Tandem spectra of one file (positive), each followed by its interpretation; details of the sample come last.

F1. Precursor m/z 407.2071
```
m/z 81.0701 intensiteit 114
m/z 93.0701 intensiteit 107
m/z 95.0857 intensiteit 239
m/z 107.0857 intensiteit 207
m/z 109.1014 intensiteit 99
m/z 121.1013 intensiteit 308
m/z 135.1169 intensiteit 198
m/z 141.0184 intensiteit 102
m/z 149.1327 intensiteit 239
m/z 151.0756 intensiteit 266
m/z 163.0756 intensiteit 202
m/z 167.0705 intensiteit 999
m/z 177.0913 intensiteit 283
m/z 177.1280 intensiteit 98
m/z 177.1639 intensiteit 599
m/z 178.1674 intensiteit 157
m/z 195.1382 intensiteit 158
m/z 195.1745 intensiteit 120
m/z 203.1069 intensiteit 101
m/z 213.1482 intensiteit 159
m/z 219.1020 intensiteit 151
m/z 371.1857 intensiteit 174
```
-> Losses from the precursor: 2 H2O to 371.1857. Ranked ion formulas (unconfirmed): C22H31O7+ (score 0.84, explains 96%). If right, neutral C22H30O7, [M+H]+. Under C22H31O7+: peaks explained: 371.1857 C22H27O5+, 219.1020 C13H15O3+, 213.1482 C12H21O3+, 203.1069 C13H15O2+, 195.1745 C13H23O+, 195.1382 C12H19O2+, 177.1639 C13H21+, 177.1280 C12H17O+, 177.0913 C11H13O2+, 167.0705 C9H11O3+, 163.0756 C10H11O2+, 151.0756 C9H11O2+, 149.1327 C11H17+, 141.0184 C6H5O4+, 135.1169 C10H15+, 121.1013 C9H13+, 109.1014 C8H13+, 107.0857 C8H11+, 95.0857 C7H11+, 93.0701 C7H9+, 81.0701 C6H9+. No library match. Observed at 185 s.

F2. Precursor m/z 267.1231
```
m/z 81.0701 intensiteit 368 "C6H9+"
m/z 91.0544 intensiteit 310 "C7H7+"
m/z 93.0700 intensiteit 246 "C7H9+"
m/z 95.0856 intensiteit 342 "C7H11+"
m/z 107.0857 intensiteit 320 "C8H11+"
m/z 130.0500 intensiteit 738
m/z 131.0536 intensiteit 325
m/z 133.0649 intensiteit 310 "C9H9O+"
m/z 133.1013 intensiteit 307 "C10H13+"
m/z 147.0806 intensiteit 290 "C10H11O+"
m/z 149.0963 intensiteit 500 "C10H13O+"
m/z 151.0756 intensiteit 545 "C9H11O2+"
m/z 152.0790 intensiteit 633
m/z 165.0549 intensiteit 999 "C9H9O3+"
m/z 166.0584 intensiteit 271
m/z 189.0912 intensiteit 259 "C12H13O2+ loss of C2H6O3"
m/z 203.1067 intensiteit 597 "C13H15O2+ loss of CH2O2 + H2O"
m/z 207.1019 intensiteit 871 "C12H15O3+ loss of C2H4O2"
m/z 231.1020 intensiteit 316 "C14H15O3+ loss of 2 H2O"
m/z 249.1120 intensiteit 256 "C14H17O4+ loss of H2O"
m/z 249.1851 intensiteit 251
m/z 267.1214 intensiteit 475 "C14H19O5+ (precursor)"
```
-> Ion formula C14H19O5+; adduct and structure open. A better scan would help confirm this. Observed at 186 s.

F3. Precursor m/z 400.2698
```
m/z 60.0813 intensiteit 183 "C3H10N+"
m/z 67.0546 intensiteit 43 "C5H7+"
m/z 79.0545 intensiteit 59 "C6H7+"
m/z 81.0701 intensiteit 107 "C6H9+"
m/z 85.0285 intensiteit 97 "C4H5O2+"
m/z 91.0543 intensiteit 45 "C7H7+"
m/z 93.0700 intensiteit 128 "C7H9+"
m/z 95.0856 intensiteit 144 "C7H11+"
m/z 97.0649 intensiteit 185 "C6H9O+"
m/z 105.0699 intensiteit 158 "C8H9+"
m/z 119.0856 intensiteit 116 "C9H11+"
m/z 121.1012 intensiteit 319 "C9H13+"
m/z 133.1012 intensiteit 165 "C10H13+"
m/z 135.1168 intensiteit 68 "C10H15+"
m/z 144.1020 intensiteit 87 "C7H14NO2+"
m/z 161.1326 intensiteit 800 "C12H17+"
m/z 162.1360 intensiteit 36
m/z 179.1431 intensiteit 86 "C12H19O+"
m/z 197.1536 intensiteit 188 "C12H21O2+"
m/z 221.1538 intensiteit 76 "C14H21O2+"
m/z 239.1642 intensiteit 46 "C14H23O3+"
m/z 400.2697 intensiteit 999 "C21H38NO6+ (precursor)"
```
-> A weak lead: CAR 14:2;O2, C21H37NO6, [M+H]+. Observed at 186 s.

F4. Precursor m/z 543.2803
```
m/z 85.0286 intensiteit 62 "C4H5O2+"
m/z 95.0856 intensiteit 46 "C7H11+"
m/z 107.0856 intensiteit 45 "C8H11+"
m/z 113.0234 intensiteit 43 "C5H5O3+"
m/z 121.1013 intensiteit 41 "C9H13+"
m/z 141.0183 intensiteit 393 "C6H5O4+"
m/z 147.1170 intensiteit 41 "C11H15+"
m/z 149.1327 intensiteit 85 "C11H17+"
m/z 159.0291 intensiteit 116 "C6H7O5+"
m/z 161.0963 intensiteit 121 "C11H13O+"
m/z 175.1119 intensiteit 71 "C12H15O+"
m/z 187.1119 intensiteit 41 "C13H15O+"
m/z 253.1952 intensiteit 302 "C19H25+"
m/z 269.1899 intensiteit 56 "C19H25O+"
m/z 271.2055 intensiteit 691 "C19H27O+"
m/z 272.2089 intensiteit 56
m/z 283.2054 intensiteit 123 "C20H27O+"
m/z 295.2053 intensiteit 150 "C21H27O+"
m/z 313.2157 intensiteit 319 "C21H29O2+"
m/z 331.2267 intensiteit 999 "C21H31O3+"
m/z 332.2301 intensiteit 83
m/z 349.2378 intensiteit 91 "C21H33O4+"
```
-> [M+H]+ of C27H42O11; a weak lead is Cortolone-3-glucuronide, CC12CC(OC3OC(C(=O)O)C(O)C(O)C3O)CCC1CCC1C2C(=O)CC2(C)C1CCC2(O)C(O)CO or something close to it. Class: Steroids and steroid derivatives. Observed at 187 s.
Chance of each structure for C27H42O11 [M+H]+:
  CC12CCC(OC3OC(C(=O)O)C(O)C(O)C3O)CC1CCC1C2C(=O)CC2(C)C1CCC2(O)C(O)CO, p=0.23
  Cortolone-3-glucuronide, CC12CC(OC3OC(C(=O)O)C(O)C(O)C3O)CCC1CCC1C2C(=O)CC2(C)C1CCC2(O)C(O)CO, p=0.13
  CC12CCC(O)CC1CCC1C2C(O)CC2(C)C1CCC2(O)C(=O)COC1OC(C(=O)O)C(O)C(O)C1O, p=0.05
  something else, p=0.59

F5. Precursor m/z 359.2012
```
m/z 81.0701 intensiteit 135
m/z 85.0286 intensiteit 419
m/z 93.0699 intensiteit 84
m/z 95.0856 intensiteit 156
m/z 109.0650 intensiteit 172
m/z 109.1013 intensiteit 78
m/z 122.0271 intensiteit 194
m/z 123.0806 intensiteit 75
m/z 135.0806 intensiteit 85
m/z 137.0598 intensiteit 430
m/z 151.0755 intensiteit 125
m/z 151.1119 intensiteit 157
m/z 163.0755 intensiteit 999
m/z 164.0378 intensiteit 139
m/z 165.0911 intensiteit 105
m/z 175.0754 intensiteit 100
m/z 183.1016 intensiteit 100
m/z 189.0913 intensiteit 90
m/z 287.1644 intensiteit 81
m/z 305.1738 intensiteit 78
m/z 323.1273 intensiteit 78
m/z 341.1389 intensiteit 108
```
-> By mass alone: 151.1119 C10H15O+, 123.0806 C8H11O+, 109.1013 C8H13+, 109.0650 C7H9O+, 95.0856 C7H11+, 93.0699 C7H9+, 85.0286 C4H5O2+, 81.0701 C6H9+. Ranked ion formulas (unconfirmed): C17H31N2O4S+ (score 0.10, explains 89%). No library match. Observed at 187 s.

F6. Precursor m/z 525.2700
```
m/z 85.0286 intensiteit 211 "C4H5O2+"
m/z 107.0492 intensiteit 231 "C7H7O+"
m/z 141.0183 intensiteit 620 "C6H5O4+"
m/z 151.0755 intensiteit 623 "C9H11O2+"
m/z 152.0789 intensiteit 296
m/z 159.0291 intensiteit 202 "C6H7O5+"
m/z 159.0807 intensiteit 161 "C11H11O+"
m/z 161.0965 intensiteit 170 "C11H13O+"
m/z 177.0912 intensiteit 273 "C11H13O2+"
m/z 203.1070 intensiteit 191 "C13H15O2+"
m/z 204.1108 intensiteit 158
m/z 253.1953 intensiteit 274 "C19H25+"
m/z 271.2057 intensiteit 576 "C19H27O+"
m/z 283.2054 intensiteit 157 "C20H27O+"
m/z 295.2051 intensiteit 169 "C21H27O+"
m/z 311.1636 intensiteit 272
m/z 312.1673 intensiteit 604
m/z 313.1704 intensiteit 158
m/z 313.2153 intensiteit 326 "C21H29O2+"
m/z 330.1786 intensiteit 221
m/z 331.2265 intensiteit 999 "C21H31O3+"
m/z 349.2374 intensiteit 487 "C21H33O4+"
```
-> Best ion formula, uncertain: C27H41O10+. Observed at 187 s.

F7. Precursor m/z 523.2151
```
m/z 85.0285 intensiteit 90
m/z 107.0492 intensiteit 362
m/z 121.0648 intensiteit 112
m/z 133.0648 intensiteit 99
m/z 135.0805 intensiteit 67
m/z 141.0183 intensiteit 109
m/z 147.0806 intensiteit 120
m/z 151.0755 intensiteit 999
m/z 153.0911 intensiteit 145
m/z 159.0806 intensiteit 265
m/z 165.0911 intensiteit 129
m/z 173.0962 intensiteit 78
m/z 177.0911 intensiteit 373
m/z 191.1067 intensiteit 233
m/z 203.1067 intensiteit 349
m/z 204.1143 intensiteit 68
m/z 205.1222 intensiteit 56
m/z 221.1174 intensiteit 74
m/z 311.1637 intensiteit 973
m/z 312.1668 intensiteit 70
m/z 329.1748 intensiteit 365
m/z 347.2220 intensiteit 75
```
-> By mass alone: 85.0285 C4H5O2+. Ranked ion formulas (unconfirmed): C21H35N2O13+ (score 0.38, explains 97%); C24H36NaO11+ (score 0.10, explains 97%). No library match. Observed at 188 s.

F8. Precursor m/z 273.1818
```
m/z 57.0704 intensiteit 150 "C4H9+ from *CCCC"
m/z 71.0859 intensiteit 44 "C5H11+ from *CCCCC"
m/z 81.0702 intensiteit 35
m/z 83.0606 intensiteit 125 "C4H7N2+"
m/z 84.0446 intensiteit 213 "C4H6NO+"
m/z 95.0856 intensiteit 48 "C7H11+"
m/z 99.0805 intensiteit 45 "C6H11O+"
m/z 101.0601 intensiteit 34
m/z 101.0710 intensiteit 77 "C4H9N2O+"
m/z 107.0856 intensiteit 33
m/z 109.1013 intensiteit 58 "C8H13+"
m/z 111.0805 intensiteit 31
m/z 127.1119 intensiteit 89 "C8H15O+ from *C(=O)CCCCCCC"
m/z 129.0659 intensiteit 370 "C5H9N2O2+"
m/z 130.0500 intensiteit 999 "C5H8NO3+ from *C(CCC(N)=O)C(=O)O"
m/z 139.0755 intensiteit 78 "C8H11O2+"
m/z 144.1385 intensiteit 126 "C8H18NO+ from *NC(=O)CCCCCCC"
m/z 147.0765 intensiteit 331 "C5H11N2O3+ from *NC(CCC(N)=O)C(=O)O"
m/z 219.1383 intensiteit 46
m/z 237.1484 intensiteit 49
m/z 273.1836 intensiteit 45 "C13H25N2O4+ (precursor)"
```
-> Likely N-octanoylglutamine, CCCCCCCC(=O)NC(CCC(N)=O)C(=O)O (C13H24N2O4, [M+H]+). Class: Carboxylic acids and derivatives. Observed at 188 s.
Chance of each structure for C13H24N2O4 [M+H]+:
  N-octanoylglutamine, CCCCCCCC(=O)NC(CCC(N)=O)C(=O)O, p=0.73
  something else, p=0.27

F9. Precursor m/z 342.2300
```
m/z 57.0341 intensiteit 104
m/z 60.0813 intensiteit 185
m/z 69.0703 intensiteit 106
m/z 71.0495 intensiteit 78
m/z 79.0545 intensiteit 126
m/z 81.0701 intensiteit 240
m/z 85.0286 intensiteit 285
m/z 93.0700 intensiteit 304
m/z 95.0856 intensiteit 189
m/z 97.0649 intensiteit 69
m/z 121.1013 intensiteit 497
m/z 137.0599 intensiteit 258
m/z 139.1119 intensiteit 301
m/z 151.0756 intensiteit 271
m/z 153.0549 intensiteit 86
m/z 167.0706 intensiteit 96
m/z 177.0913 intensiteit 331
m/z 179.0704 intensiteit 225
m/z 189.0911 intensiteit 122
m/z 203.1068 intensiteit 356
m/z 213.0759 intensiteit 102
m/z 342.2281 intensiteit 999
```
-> By mass alone: 139.1119 C9H15O+, 121.1013 C9H13+, 97.0649 C6H9O+, 95.0856 C7H11+, 93.0700 C7H9+, 85.0286 C4H5O2+, 81.0701 C6H9+, 79.0545 C6H7+, 71.0495 C4H7O+, 69.0703 C5H9+, 60.0813 C3H10N+, 57.0341 C3H5O+. Often a marker: 85.0286 (the acylcarnitine marker); isomers are possible. Formula: undetermined. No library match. Observed at 191 s.

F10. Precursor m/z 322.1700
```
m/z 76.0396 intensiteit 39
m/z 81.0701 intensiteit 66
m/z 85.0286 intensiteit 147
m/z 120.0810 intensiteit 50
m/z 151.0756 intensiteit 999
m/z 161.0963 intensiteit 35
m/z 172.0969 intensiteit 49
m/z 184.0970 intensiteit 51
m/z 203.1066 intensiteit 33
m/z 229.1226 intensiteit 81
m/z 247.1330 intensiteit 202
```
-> By mass alone: 85.0286 C4H5O2+, 81.0701 C6H9+. Formula: undetermined. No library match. Observed at 191 s.

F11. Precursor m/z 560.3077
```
m/z 60.0813 intensiteit 200
m/z 67.0547 intensiteit 104 "C5H7+"
m/z 81.0701 intensiteit 134 "C6H9+"
m/z 85.0286 intensiteit 999 "C4H5O2+"
m/z 95.0856 intensiteit 213 "C7H11+"
m/z 107.0856 intensiteit 102 "C8H11+"
m/z 109.1013 intensiteit 131 "C8H13+"
m/z 121.1013 intensiteit 134 "C9H13+"
m/z 141.0183 intensiteit 104 "C6H5O4+"
m/z 144.1021 intensiteit 63
m/z 145.1013 intensiteit 64 "C11H13+"
m/z 187.1483 intensiteit 107 "C14H19+"
m/z 205.1589 intensiteit 67 "C14H21O+"
m/z 253.1952 intensiteit 97 "C19H25+"
m/z 283.2055 intensiteit 70 "C20H27O+"
m/z 295.2053 intensiteit 181 "C21H27O+"
m/z 301.2159 intensiteit 156 "C20H29O2+"
m/z 313.2158 intensiteit 231
m/z 331.2268 intensiteit 210 "C21H31O3+"
m/z 384.2750 intensiteit 815 "C21H38NO5+"
m/z 385.2780 intensiteit 74
m/z 560.3073 intensiteit 198 "C27H46NO11+ (precursor)"
```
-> Best ion formula, uncertain: C27H46NO11+. A better scan would help confirm this. Observed at 191 s.

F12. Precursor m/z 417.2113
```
m/z 67.0547 intensiteit 121 "C5H7+"
m/z 71.0860 intensiteit 197 "C5H11+"
m/z 81.0701 intensiteit 163 "C6H9+"
m/z 85.1014 intensiteit 206 "C6H13+"
m/z 93.0700 intensiteit 180 "C7H9+"
m/z 95.0856 intensiteit 227 "C7H11+"
m/z 99.0806 intensiteit 288 "C6H11O+"
m/z 107.0857 intensiteit 182 "C8H11+"
m/z 109.1014 intensiteit 143 "C8H13+"
m/z 113.0962 intensiteit 293 "C7H13O+"
m/z 121.1013 intensiteit 221 "C9H13+"
m/z 135.0807 intensiteit 120 "C9H11O+"
m/z 139.1119 intensiteit 326 "C9H15O+"
m/z 147.1171 intensiteit 121 "C11H15+"
m/z 149.0236 intensiteit 999 "C8H5O3+"
m/z 149.0963 intensiteit 124 "C10H13O+"
m/z 150.0269 intensiteit 178
m/z 163.1484 intensiteit 147 "C12H19+"
m/z 187.1485 intensiteit 199 "C14H19+"
m/z 205.1590 intensiteit 352 "C14H21O+"
m/z 223.0970 intensiteit 183 "C12H15O4+"
m/z 223.1697 intensiteit 668 "C14H23O2+"
```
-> Ion C20H33O9+, likely [M+H]+ of C20H32O9; structure open. Observed at 193 s.

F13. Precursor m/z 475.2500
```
m/z 60.0813 intensiteit 172 "C3H10N+"
m/z 67.0547 intensiteit 45 "C5H7+"
m/z 81.0701 intensiteit 95 "C6H9+"
m/z 84.0810 intensiteit 35
m/z 85.0286 intensiteit 999 "C4H5O2+"
m/z 95.0492 intensiteit 43 "C6H7O+"
m/z 109.1013 intensiteit 61 "C8H13+"
m/z 122.0271 intensiteit 197 "C3H8NO2S+"
m/z 123.1169 intensiteit 107 "C9H15+"
m/z 130.0864 intensiteit 167 "C6H12NO2+"
m/z 133.1013 intensiteit 53 "C10H13+"
m/z 144.1021 intensiteit 107 "C7H14NO2+"
m/z 151.1120 intensiteit 144 "C10H15O+"
m/z 162.1127 intensiteit 40 "C7H16NO3+"
m/z 164.0378 intensiteit 124 "C5H10NO3S+"
m/z 169.1225 intensiteit 136 "C10H17O2+"
m/z 253.1436 intensiteit 300 "C14H21O4+"
m/z 298.2006 intensiteit 42 "C16H28NO4+"
m/z 475.2478 intensiteit 488 "C22H39N2O7S+ (precursor)"
```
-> Ion C22H39N2O7S+, likely [M+H]+ of C22H38N2O7S; structure open. Observed at 193 s.
Chance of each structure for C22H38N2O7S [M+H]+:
  CCCCCC=CC(CC(=O)OC(CC(=O)[O-])C[N+](C)(C)C)SCC(NC(C)=O)C(=O)O (in silico), p=0.11
  CCCCCC=CC(CC(=O)OC(CCC(=O)[O-])[N+](C)(C)C)SCC(NC(C)=O)C(=O)O (in silico), p=0.05
  something else, p=0.84

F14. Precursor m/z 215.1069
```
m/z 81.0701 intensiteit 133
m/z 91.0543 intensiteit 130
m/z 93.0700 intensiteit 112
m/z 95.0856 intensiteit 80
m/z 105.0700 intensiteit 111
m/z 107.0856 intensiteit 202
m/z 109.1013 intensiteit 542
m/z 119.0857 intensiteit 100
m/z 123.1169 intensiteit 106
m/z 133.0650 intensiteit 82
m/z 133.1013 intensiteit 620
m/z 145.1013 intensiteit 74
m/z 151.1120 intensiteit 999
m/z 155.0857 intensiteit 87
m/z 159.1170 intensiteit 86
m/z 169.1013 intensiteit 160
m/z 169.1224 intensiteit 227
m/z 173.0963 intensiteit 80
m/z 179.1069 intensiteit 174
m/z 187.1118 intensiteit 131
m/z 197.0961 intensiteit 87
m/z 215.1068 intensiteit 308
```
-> Ion formula C14H15O2+; adduct and structure open. Observed at 193 s.

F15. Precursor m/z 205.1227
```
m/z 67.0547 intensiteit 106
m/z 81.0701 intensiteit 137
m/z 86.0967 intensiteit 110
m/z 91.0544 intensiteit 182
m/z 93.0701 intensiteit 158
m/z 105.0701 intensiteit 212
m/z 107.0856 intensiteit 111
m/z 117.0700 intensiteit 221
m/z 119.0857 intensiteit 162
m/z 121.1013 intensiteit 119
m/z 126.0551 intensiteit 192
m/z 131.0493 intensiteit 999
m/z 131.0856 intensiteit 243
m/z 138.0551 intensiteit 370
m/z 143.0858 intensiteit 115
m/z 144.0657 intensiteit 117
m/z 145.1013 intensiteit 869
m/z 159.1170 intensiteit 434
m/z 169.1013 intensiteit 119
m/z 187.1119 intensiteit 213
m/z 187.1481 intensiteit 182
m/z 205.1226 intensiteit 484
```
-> Losses from the precursor: H2O to 187.1119, 2 H2O to 169.1013, CH2O2 to 159.1170, C2H4O2 to 145.1013. By mass alone: 159.1170 C12H15+, 145.1013 C11H13+, 143.0858 C11H11+, 131.0856 C10H11+, 121.1013 C9H13+, 119.0857 C9H11+, 117.0700 C9H9+, 107.0856 C8H11+, 105.0701 C8H9+, 93.0701 C7H9+, 91.0544 C7H7+, 86.0967 C5H12N+, 81.0701 C6H9+, 67.0547 C5H7+. Often a marker: 91.0544 (benzyl or tropylium); isomers are possible. Formula: undetermined. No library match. Observed at 193 s.

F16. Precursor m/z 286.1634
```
m/z 69.0702 intensiteit 154 "C5H9+"
m/z 84.0446 intensiteit 178
m/z 105.0700 intensiteit 127 "C8H9+"
m/z 107.0492 intensiteit 218 "C7H7O+"
m/z 111.0441 intensiteit 456 "C6H7O2+"
m/z 121.0649 intensiteit 141 "C8H9O+"
m/z 123.0806 intensiteit 150 "C8H11O+"
m/z 129.0549 intensiteit 999 "C6H9O3+"
m/z 129.0660 intensiteit 196
m/z 130.0500 intensiteit 791
m/z 131.0856 intensiteit 172 "C10H11+"
m/z 133.0649 intensiteit 221 "C9H9O+"
m/z 139.1118 intensiteit 176 "C9H15O+"
m/z 145.1013 intensiteit 251 "C11H13+"
m/z 147.0765 intensiteit 307
m/z 169.1013 intensiteit 135 "C13H13+"
m/z 173.0962 intensiteit 253 "C12H13O+"
m/z 187.1119 intensiteit 231 "C13H15O+ loss of CH9NO4"
m/z 191.1067 intensiteit 512 "C12H15O2+ loss of C2H9NO3"
m/z 215.1071 intensiteit 299 "C14H15O2+ loss of H9NO3"
m/z 233.1174 intensiteit 507 "C14H17O3+ loss of 2 H2O + NH3"
m/z 251.1278 intensiteit 777 "C14H19O4+ loss of H2O + NH3"
```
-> Best ion formula, uncertain: C14H24NO5+. A better scan would help confirm this. Observed at 194 s.

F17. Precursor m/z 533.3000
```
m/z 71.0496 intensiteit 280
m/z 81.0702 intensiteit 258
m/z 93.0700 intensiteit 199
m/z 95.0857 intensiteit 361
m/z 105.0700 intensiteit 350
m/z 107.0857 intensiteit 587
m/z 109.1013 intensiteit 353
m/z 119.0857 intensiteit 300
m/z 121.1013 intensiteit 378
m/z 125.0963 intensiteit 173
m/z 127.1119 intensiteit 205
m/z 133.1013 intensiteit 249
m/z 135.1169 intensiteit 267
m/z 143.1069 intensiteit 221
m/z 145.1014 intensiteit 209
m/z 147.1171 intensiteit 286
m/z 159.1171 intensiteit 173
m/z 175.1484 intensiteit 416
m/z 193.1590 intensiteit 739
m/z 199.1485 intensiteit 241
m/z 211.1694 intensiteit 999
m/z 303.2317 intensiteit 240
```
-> By mass alone: 159.1171 C12H15+, 147.1171 C11H15+, 145.1014 C11H13+, 143.1069 C8H15O2+, 135.1169 C10H15+, 133.1013 C10H13+, 127.1119 C8H15O+, 125.0963 C8H13O+, 121.1013 C9H13+, 119.0857 C9H11+, 109.1013 C8H13+, 107.0857 C8H11+, 105.0700 C8H9+, 95.0857 C7H11+, 93.0700 C7H9+, 81.0702 C6H9+, 71.0496 C4H7O+. Formula: undetermined. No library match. Observed at 195 s.

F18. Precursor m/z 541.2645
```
m/z 85.0286 intensiteit 62 "C4H5O2+"
m/z 95.0857 intensiteit 58 "C7H11+"
m/z 141.0183 intensiteit 97 "C6H5O4+"
m/z 147.1171 intensiteit 61 "C11H15+"
m/z 149.1328 intensiteit 197 "C11H17+"
m/z 175.1120 intensiteit 63 "C12H15O+"
m/z 225.1639 intensiteit 96 "C17H21+"
m/z 243.1746 intensiteit 111 "C17H23O+"
m/z 251.1794 intensiteit 62 "C19H23+"
m/z 253.1951 intensiteit 81 "C19H25+"
m/z 269.1899 intensiteit 141 "C19H25O+"
m/z 271.2054 intensiteit 110 "C19H27O+"
m/z 283.2053 intensiteit 58 "C20H27O+"
m/z 293.1897 intensiteit 91 "C21H25O+"
m/z 299.2003 intensiteit 150 "C20H27O2+"
m/z 311.2001 intensiteit 284 "C21H27O2+"
m/z 317.2113 intensiteit 85 "C20H29O3+"
m/z 329.2113 intensiteit 880 "C21H29O3+"
m/z 330.2147 intensiteit 68
m/z 347.2223 intensiteit 999 "C21H31O4+"
m/z 348.2255 intensiteit 84
m/z 365.2325 intensiteit 128 "C21H33O5+"
```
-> [M+H]+ of C27H40O11; a weak lead is CC12CCC(OC3OC(C(=O)O)C(O)C(O)C3O)CC1CCC1C2C(=O)CC2(C)C1CCC2(O)C(=O)CO or something close to it. Class: Steroids and steroid derivatives. Observed at 195 s.
Chance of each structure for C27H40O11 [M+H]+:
  CC12CCC(OC3OC(C(=O)O)C(O)C(O)C3O)CC1CCC1C2C(=O)CC2(C)C1CCC2(O)C(=O)CO, p=0.33
  CC12CCC(O)CC1CCC1C2C(=O)CC2(C)C1CCC2(O)C(=O)COC1OC(C(=O)O)C(O)C(O)C1O, p=0.23
  something else, p=0.44

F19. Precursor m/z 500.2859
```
m/z 81.0701 intensiteit 51 "C6H9+"
m/z 95.0856 intensiteit 44 "C7H11+"
m/z 97.0649 intensiteit 84 "C6H9O+"
m/z 131.0856 intensiteit 45 "C10H11+"
m/z 135.1169 intensiteit 44 "C10H15+"
m/z 141.0183 intensiteit 260 "C6H5O4+"
m/z 145.1013 intensiteit 57 "C11H13+"
m/z 157.1015 intensiteit 46 "C12H13+"
m/z 159.1170 intensiteit 62 "C12H15+"
m/z 161.1326 intensiteit 49 "C12H17+"
m/z 171.1171 intensiteit 110 "C13H15+"
m/z 175.1483 intensiteit 65 "C13H19+"
m/z 197.1325 intensiteit 70 "C15H17+"
m/z 211.1485 intensiteit 56 "C16H19+"
m/z 213.1639 intensiteit 131 "C16H21+"
m/z 253.1952 intensiteit 620 "C19H25+"
m/z 271.2056 intensiteit 999 "C19H27O+"
m/z 272.2090 intensiteit 77
m/z 289.2158 intensiteit 229 "C19H29O2+"
m/z 307.2263 intensiteit 50 "C19H31O3+"
m/z 447.2384 intensiteit 121 "C25H35O7+ loss of 2 H2O + NH3"
m/z 465.2487 intensiteit 50 "C25H37O8+ loss of H2O + NH3"
```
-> [M+NH4]+ of C25H38O9; a weak lead is 11-beta-hydroxyandrosterone-3-glucuronide, CC12CC(O)C3C(CCC4CC(OC5OC(C(=O)O)C(O)C(O)C5O)CCC43C)C1CCC2=O or something close to it. Class: Steroids and steroid derivatives. Observed at 195 s.
Chance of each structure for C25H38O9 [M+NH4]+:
  11-beta-hydroxyandrosterone-3-glucuronide, CC12CC(O)C3C(CCC4CC(OC5OC(C(=O)O)C(O)C(O)C5O)CCC43C)C1CCC2=O, p=0.41
  CC12CCC3C(CCC4CC(OC5OC(C(=O)O)C(O)C(O)C5O)CC(O)C43C)C1CCC2=O, p=0.07
  something else, p=0.52

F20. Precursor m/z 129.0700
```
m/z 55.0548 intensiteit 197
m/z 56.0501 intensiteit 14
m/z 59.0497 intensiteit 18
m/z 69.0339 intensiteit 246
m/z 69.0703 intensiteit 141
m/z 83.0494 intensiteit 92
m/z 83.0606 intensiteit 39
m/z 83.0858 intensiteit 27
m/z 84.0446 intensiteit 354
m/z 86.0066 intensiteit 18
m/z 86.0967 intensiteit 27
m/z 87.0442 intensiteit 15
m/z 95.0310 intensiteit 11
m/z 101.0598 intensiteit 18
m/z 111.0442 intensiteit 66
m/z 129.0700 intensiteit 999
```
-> Best ion formula, uncertain: C10H9+. Observed at 196 s.

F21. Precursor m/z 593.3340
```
m/z 271.1441 intensiteit 32
m/z 285.1595 intensiteit 59 "C17H21N2O2+"
m/z 343.1658 intensiteit 430 "C19H23N2O4+"
m/z 344.1732 intensiteit 999 "C19H24N2O4+•"
m/z 345.1761 intensiteit 101
m/z 468.2494 intensiteit 116 "C26H34N3O5+"
m/z 469.2567 intensiteit 67
m/z 593.3339 intensiteit 264 "C33H45N4O6+ (precursor)"
```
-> Ion C33H45N4O6+, likely [M+H]+ of C33H44N4O6; structure open. Class: Tetrapyrroles and derivatives. Observed at 196 s.
Chance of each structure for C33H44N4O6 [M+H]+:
  CCC1=C(C)C(Cc2[nH]c(C=C3N=C(CC4NC(=O)C(C)C4CC)C(C)=C3CCC(=O)O)c(CCC(=O)O)c2C)NC1=O (in silico), p=0.16
  something else, p=0.84

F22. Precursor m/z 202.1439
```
m/z 114.1278 intensiteit 999 "C7H16N+ loss of C3H4O3"
m/z 156.1386 intensiteit 117 "C9H18NO+ loss of CH2O2"
m/z 160.1334 intensiteit 150 "C8H18NO2+ loss of C2H2O"
```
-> Likely N-Acetylaminooctanoic acid, CCCCCCC(NC(C)=O)C(=O)O (C10H19NO3, [M+H]+). Class: Carboxylic acids and derivatives. Observed at 197 s.
Chance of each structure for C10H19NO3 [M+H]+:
  N-Acetylaminooctanoic acid, CCCCCCC(NC(C)=O)C(=O)O, p=0.73
  something else, p=0.27

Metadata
Organism or sample type: Homo sapiens
Instrument: Q Exactive
Extract: methanol
Method: C18 positive ESI, Q Exactive
Clinical group: healthy
Material: urine
Title: Amerindians UrbanizationGradient
Repository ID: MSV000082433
